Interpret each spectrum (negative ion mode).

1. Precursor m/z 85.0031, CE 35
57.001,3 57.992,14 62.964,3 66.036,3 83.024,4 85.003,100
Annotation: Losses from the precursor: HCN to 57.992. No formula scored well. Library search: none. RT 1293 s.

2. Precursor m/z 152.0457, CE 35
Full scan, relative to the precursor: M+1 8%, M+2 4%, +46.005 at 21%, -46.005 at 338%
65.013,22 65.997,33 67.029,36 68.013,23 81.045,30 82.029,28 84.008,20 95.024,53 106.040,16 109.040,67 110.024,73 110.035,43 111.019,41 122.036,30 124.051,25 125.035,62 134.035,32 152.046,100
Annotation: Losses from the precursor: H2O to 134.035, HCN to 125.035, C2H2O to 110.035, HNCO to 109.040. No formula scored well. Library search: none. RT 1294 s.

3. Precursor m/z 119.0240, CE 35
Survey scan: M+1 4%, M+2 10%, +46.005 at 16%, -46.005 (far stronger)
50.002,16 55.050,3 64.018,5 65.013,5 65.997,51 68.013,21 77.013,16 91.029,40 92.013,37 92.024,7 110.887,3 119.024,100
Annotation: Losses from the precursor: HCN to 92.013, CO to 91.029, C2H2O to 77.013. No formula scored well. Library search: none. RT 1293 s.

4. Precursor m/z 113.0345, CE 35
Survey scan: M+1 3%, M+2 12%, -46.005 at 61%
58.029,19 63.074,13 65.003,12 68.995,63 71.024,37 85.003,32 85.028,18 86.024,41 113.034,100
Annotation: Losses from the precursor: HCN to 86.024, C2H4 to 85.003, C2H2O to 71.024. No formula scored well. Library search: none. RT 1294 s.

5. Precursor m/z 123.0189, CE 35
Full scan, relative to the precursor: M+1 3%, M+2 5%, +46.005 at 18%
50.002,6(C3N-) 52.018,5(C3H2N-) 65.013,80(C3HN2-) 65.997,24(C3NO-) 66.009,11 67.029,7(C3H3N2-) 68.013,28(C3H2NO-) 79.029,16(C4H3N2-) 81.045,39 82.029,7 93.045,6 95.013,17 95.024,15(C4H3N2O-) 95.060,5 96.008,20(C4H2NO2-) 120.123,5 123.019,100(C5H3N2O2- (precursor))
Annotation: Ion C5H3N2O2-, likely [M-H]- of C5H4N2O2; structure open. (p = 0.84). RT 1294 s.

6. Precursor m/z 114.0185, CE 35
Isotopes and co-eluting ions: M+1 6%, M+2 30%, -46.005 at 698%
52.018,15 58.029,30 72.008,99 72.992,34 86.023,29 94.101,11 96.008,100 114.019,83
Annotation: Losses from the precursor: H2O to 96.008, CO to 86.023, C2H2O to 72.008. No formula scored well. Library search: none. RT 1294 s.

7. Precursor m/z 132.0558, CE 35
65.013,11(C3HN2-) 67.029,65(C3H3N2-) 81.045,15 91.029,100(C5H3N2-) 95.994,4 105.045,29(C6H5N2-) 132.056,63(C7H6N3- (precursor))
Annotation: Ion formula probably C7H6N3-. The call may need more than this one scan. (p = 0.64). RT 1275 s.

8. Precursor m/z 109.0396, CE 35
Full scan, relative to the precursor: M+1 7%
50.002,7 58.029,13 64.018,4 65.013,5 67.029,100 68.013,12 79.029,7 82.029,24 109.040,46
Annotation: Losses from the precursor: HCN to 82.029, C2H2O to 67.029. No formula scored well. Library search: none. RT 1275 s.

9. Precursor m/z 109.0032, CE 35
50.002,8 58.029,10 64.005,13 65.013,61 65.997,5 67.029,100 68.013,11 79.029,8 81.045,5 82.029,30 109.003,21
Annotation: Losses from the precursor: CO2 to 65.013. No formula scored well. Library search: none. The spectrum may be mixed. RT 1294 s.

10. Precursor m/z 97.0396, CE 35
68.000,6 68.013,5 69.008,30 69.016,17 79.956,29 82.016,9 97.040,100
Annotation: Losses from the precursor: C2H4 to 69.008. No formula scored well. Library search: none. The spectrum may be mixed. RT 1294 s.

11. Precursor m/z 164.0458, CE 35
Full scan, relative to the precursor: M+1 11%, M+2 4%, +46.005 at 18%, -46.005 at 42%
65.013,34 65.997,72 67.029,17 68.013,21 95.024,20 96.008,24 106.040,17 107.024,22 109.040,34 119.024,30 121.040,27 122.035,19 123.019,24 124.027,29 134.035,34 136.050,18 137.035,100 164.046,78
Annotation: Losses from the precursor: HCN to 137.035, CH2O to 134.035, HNCO to 121.040, CH3NO to 119.024. No formula scored well. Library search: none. RT 1294 s.

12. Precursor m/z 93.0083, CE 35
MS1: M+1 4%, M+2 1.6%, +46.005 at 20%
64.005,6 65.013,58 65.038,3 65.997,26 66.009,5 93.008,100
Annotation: Losses from the precursor: HCN to 65.997, CO to 65.013. No formula scored well. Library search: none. RT 1291 s.

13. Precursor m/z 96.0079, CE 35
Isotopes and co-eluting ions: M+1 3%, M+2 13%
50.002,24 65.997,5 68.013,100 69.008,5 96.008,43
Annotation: Losses from the precursor: CO to 68.013, CH2O2 to 50.002. No formula scored well. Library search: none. RT 1292 s.

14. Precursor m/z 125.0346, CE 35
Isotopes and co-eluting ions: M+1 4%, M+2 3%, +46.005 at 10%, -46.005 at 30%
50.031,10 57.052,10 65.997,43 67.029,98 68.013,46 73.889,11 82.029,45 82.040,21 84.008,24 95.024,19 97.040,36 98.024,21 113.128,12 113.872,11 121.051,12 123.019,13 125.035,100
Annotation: Losses from the precursor: HCN to 98.024, CO to 97.040, CH2O to 95.024, HNCO to 82.029. No formula scored well. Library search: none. RT 1292 s.

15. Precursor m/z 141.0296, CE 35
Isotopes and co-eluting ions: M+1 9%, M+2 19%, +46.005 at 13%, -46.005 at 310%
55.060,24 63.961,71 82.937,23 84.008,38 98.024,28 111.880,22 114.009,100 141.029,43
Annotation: Losses from the precursor: HNCO to 98.024. No formula scored well. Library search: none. RT 1294 s.

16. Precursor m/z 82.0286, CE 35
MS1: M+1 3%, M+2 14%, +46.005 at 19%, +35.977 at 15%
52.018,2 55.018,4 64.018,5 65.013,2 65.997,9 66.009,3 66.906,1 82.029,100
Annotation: Losses from the precursor: H2O to 64.018, HCN to 55.018, CH2O to 52.018. No formula scored well. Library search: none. RT 1292 s.

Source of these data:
MS platform: Thermo Scientific Q Exactive
Run type: pooled QC
Sample: Pooled; material: Suspended Marine Particulate Matter; dilution factor: 1; has internal standards: FALSE; lc column type: HILIC
Title: Glycine betaine uptake and metabolism in marine microbial communities
